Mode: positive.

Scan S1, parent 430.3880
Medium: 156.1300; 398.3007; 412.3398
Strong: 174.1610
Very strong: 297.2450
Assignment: The ion is C25H52NO4+. A better scan would help confirm this. RT 748 s.

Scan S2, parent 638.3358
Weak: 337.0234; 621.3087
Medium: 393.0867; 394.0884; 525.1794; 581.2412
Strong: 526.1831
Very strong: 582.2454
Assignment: Tentative composition C33H54NO7P2+. Another ion of the same compound would help confirm this. Some main peaks are unassigned, so the spectrum may be mixed. RT 748 s.

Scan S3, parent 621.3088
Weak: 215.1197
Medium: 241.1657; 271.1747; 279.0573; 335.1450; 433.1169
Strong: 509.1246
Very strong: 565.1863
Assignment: The ion is C33H51O7P2+. A better scan would help confirm this. Some main peaks are unassigned, so the spectrum may be mixed. RT 755 s.

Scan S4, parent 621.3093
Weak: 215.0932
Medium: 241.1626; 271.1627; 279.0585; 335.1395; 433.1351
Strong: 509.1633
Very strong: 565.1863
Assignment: The ion is C33H51O7P2+. A better scan would help confirm this. Some main peaks are unassigned, so the spectrum may be mixed. RT 766 s.

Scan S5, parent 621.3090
Weak: 147.0206 [C5H8O3P+]; 147.1168 [C11H15+]; 215.1429 [C15H19O+]; 223.0518 [C11H12O3P+]; 271.2057 [C19H27O+]; 279.1145 [C15H20O3P+]; 307.1091 [C16H20O4P+]; 321.0286 [C11H15O7P2+]; 335.1771 [C19H28O3P+]; 359.1406 [C20H24O4P+]; 363.1721 [C20H28O4P+]; 397.0602 [C17H19O7P2+]; 433.1540 [C19H31O7P2+]; 453.1228 [C21H27O7P2+]; 479.1744 [C24H33O6P2+]; 591.2999 [C32H49O6P2+]
Medium: 117.0098; 377.0911 [C15H23O7P2+]; 509.1852 [C25H35O7P2+]; 535.2375 [C28H41O6P2+]; 565.2476 [C29H43O7P2+]
Very strong: 621.3097 [C33H51O7P2+ (precursor)]
Assignment: Tentative composition C33H51O7P2+. A better scan would help confirm this. RT 775 s.
Chance of each structure for C33H50O7P2 [M+H]+: CC(C)(C)c1ccc(OP2OCC3(CO2)COP(=O)(Oc2ccc(C(C)(C)C)cc2C(C)(C)C)OC3)c(C(C)(C)C)c1 0.22 | other 0.78

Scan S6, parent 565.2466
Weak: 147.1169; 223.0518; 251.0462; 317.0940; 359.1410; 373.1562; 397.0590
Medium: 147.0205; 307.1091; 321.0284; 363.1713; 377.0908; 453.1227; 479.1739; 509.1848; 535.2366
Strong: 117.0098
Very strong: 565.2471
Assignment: Neutral losses: CH2O to 535.2366, C4H8 to 509.1848. Low-mass fragments fit 147.1169 C11H15+. Ranked ion formulas (unconfirmed): C29H43O7P2+ 0.14. RT 783 s.

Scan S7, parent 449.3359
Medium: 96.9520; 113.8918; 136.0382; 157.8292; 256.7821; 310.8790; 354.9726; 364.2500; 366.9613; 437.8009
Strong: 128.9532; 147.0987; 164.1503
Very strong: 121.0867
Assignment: Tentative composition C26H45N2O4+. A better scan would help confirm this. RT 784 s.

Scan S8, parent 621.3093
Weak: 147.0207 [C5H8O3P+]; 147.1167 [C11H15+]; 215.1431 [C15H19O+]; 223.0517 [C11H12O3P+]; 271.2056 [C19H27O+]; 279.1141 [C15H20O3P+]; 307.1091 [C16H20O4P+]; 321.0283 [C11H15O7P2+]; 335.1770 [C19H28O3P+]; 359.1408 [C20H24O4P+]; 363.1718 [C20H28O4P+]; 397.0590 [C17H19O7P2+]; 433.1536 [C19H31O7P2+]; 479.1745 [C24H33O6P2+]; 591.2994 [C32H49O6P2+]
Medium: 117.0098; 377.0912 [C15H23O7P2+]; 453.1230 [C21H27O7P2+]; 509.1850 [C25H35O7P2+]; 535.2369 [C28H41O6P2+]; 565.2476 [C29H43O7P2+]
Very strong: 621.3095 [C33H51O7P2+ (precursor)]
Assignment: Tentatively CC(C)(C)c1ccc(OP2OCC3(CO2)COP(=O)(Oc2ccc(C(C)(C)C)cc2C(C)(C)C)OC3)c(C(C)(C)C)c1 (C33H50O7P2, [M+H]+). RT 787 s.
Chance of each structure for C33H50O7P2 [M+H]+: CC(C)(C)c1ccc(OP2OCC3(CO2)COP(=O)(Oc2ccc(C(C)(C)C)cc2C(C)(C)C)OC3)c(C(C)(C)C)c1 0.55 | other 0.45

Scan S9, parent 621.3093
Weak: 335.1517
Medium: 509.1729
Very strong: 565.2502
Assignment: The ion is C33H51O7P2+. A better scan would help confirm this. RT 787 s.

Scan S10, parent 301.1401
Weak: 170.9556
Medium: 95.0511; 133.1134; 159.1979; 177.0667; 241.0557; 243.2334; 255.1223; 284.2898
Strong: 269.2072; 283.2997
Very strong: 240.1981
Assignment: The ion is C16H22NaO4+. Another ion of the same compound would help confirm this. RT 788 s.

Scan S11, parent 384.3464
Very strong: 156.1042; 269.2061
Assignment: The ion is C23H46NO3+. Some main peaks are unassigned, so the spectrum may be mixed. RT 791 s.

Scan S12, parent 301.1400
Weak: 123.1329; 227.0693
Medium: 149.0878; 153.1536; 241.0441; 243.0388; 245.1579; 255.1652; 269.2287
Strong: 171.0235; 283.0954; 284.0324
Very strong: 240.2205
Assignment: The ion is C16H22NaO4+. Another ion of the same compound would help confirm this. RT 799 s.

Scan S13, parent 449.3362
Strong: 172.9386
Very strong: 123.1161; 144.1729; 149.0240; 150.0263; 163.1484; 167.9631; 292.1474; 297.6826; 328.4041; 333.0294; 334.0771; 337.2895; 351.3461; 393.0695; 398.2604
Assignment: Tentative composition C26H45N2O4+. A better scan would help confirm this. RT 802 s.

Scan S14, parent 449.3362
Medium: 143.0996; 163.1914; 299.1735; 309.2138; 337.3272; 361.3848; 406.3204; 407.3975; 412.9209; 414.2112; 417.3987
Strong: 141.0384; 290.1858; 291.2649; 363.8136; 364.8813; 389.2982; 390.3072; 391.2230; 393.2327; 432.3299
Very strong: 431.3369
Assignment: Tentative composition C26H45N2O4+. A better scan would help confirm this. Some main peaks are unassigned, so the spectrum may be mixed. RT 803 s.

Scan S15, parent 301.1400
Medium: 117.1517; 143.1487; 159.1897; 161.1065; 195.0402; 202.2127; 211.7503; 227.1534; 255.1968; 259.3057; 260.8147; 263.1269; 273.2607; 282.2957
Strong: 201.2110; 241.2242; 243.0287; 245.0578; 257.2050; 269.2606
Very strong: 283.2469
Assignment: Tentative composition C16H22NaO4+. RT 810 s.

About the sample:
Acquired on: LTQ Velos ETD
This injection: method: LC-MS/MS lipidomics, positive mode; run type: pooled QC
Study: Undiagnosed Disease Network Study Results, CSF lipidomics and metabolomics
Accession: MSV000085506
